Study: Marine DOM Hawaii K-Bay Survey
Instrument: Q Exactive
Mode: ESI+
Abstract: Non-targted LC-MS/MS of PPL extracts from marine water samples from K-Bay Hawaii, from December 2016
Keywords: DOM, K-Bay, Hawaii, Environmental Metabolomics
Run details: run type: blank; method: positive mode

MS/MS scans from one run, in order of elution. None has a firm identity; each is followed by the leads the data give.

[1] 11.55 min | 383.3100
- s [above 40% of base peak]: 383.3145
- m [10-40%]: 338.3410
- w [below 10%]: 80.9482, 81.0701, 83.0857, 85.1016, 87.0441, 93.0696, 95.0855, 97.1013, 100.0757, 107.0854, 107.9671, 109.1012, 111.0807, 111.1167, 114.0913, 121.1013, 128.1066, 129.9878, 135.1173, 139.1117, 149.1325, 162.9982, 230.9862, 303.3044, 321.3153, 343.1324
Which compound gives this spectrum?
No confident formula. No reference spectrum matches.

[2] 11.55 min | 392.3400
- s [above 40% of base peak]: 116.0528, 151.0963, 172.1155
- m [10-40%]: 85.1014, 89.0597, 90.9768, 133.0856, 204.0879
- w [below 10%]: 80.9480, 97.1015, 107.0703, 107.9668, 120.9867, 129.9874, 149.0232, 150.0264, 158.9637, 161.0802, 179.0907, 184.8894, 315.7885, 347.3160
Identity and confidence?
No confident formula. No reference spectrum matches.

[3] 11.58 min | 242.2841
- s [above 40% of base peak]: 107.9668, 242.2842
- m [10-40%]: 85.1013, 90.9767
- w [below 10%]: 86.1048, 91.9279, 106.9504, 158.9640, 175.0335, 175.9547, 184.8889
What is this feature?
Composition C16H36N+; not identified further.

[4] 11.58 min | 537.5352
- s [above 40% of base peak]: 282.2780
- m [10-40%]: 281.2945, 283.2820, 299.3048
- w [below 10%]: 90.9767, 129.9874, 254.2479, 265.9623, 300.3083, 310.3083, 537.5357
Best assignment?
Tentatively N-[2-(hexadecanoylamino)ethyl]hexadecanamide, CCCCCCCCCCCCCCCC(=O)NCCNC(=O)CCCCCCCCCCCCCCC or a related isomer (C34H68N2O2, [M+H]+). Likely class: Fatty Acyls. (p = 0.68).
Candidates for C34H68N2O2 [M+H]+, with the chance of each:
N-[2-(hexadecanoylamino)ethyl]hexadecanamide, CCCCCCCCCCCCCCCC(=O)NCCNC(=O)CCCCCCCCCCCCCCC (0.68)
not listed (0.32)
Peak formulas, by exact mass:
m/z 537.5357 precursor
m/z 299.3048 C18H39N2O+
m/z 282.2780 C18H36NO+
m/z 281.2945 C18H37N2+

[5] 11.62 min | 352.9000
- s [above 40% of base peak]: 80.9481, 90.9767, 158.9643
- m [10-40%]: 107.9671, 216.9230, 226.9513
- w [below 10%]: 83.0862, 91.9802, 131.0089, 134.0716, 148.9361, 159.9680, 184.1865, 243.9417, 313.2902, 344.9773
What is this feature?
Reads as inorganic or metal-containing ion. (p = 0.80)

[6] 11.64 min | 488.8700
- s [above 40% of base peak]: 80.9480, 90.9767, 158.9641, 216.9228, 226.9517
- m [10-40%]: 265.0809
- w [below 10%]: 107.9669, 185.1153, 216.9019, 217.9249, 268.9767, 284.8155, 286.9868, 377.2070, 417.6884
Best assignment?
Reads as inorganic or metal-containing ion. (p = 0.80)

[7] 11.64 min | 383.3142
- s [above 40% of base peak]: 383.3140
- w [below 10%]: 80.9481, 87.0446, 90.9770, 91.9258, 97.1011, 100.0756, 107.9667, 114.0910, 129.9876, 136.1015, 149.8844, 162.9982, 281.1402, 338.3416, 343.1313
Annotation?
Ion formula probably C21H44NaO4+. This ion alone may not settle the call.

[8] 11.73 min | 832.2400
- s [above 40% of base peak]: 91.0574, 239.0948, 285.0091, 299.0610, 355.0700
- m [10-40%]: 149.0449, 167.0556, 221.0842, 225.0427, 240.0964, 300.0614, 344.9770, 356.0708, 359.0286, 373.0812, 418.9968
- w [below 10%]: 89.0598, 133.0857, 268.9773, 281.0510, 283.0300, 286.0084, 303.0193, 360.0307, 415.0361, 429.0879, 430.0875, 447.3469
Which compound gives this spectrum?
Reads as siloxane background ion. (p = 0.95)
